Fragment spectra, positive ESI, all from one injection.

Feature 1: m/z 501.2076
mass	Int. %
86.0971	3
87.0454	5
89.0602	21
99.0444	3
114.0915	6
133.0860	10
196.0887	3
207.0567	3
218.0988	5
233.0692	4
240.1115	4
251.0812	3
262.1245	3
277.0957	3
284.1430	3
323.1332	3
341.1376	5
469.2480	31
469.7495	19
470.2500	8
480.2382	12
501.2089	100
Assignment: Best ion formula, uncertain: C25H34NaO9+. This ion alone may not settle the call. RT 2.9 min.

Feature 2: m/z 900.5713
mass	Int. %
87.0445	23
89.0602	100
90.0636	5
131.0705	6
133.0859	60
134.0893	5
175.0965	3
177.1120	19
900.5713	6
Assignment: Best ion formula, uncertain: C40H86NO20+. (p = 0.51). RT 2.9 min.
Assigned peaks: 900.5713 = precursor; 177.1120 = C8H17O4+; 133.0859 = C6H13O3+; 131.0705 = C6H11O3+; 89.0602 = C4H9O2+; 87.0445 = C4H7O2+

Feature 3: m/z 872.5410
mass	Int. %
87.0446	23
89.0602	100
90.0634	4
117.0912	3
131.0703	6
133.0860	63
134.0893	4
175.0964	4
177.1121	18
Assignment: Likely OCCOCCOCCOCCOCCOCCOCCOCCOCCOCCOCCOCCOCCOCCOCCOCCOCCOCCOCCO (C38H78O20, [M+NH4]+). Likely class: Organooxygen compounds. (p = 0.73). RT 2.8 min.
Assigned peaks: 177.1121 = C8H17O4+ from *CCOCCOCCOCCO; 175.0964 = C8H15O4+; 133.0860 = C6H13O3+ from *CCOCCOCCO; 131.0703 = C6H11O3+; 89.0602 = C4H9O2+ from *CCOCCO; 87.0446 = C4H7O2+
Possible structures for C38H78O20 [M+NH4]+ (probability): 73% OCCOCCOCCOCCOCCOCCOCCOCCOCCOCCOCCOCCOCCOCCOCCOCCOCCOCCOCCO; 27% other

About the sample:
Listed for the study as a whole: Homo sapiens, environmental samples
MS platform: Orbitrap (Q-Exactive)
Preparation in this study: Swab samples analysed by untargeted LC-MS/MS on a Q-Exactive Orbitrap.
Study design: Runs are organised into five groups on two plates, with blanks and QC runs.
Sample: material: swab
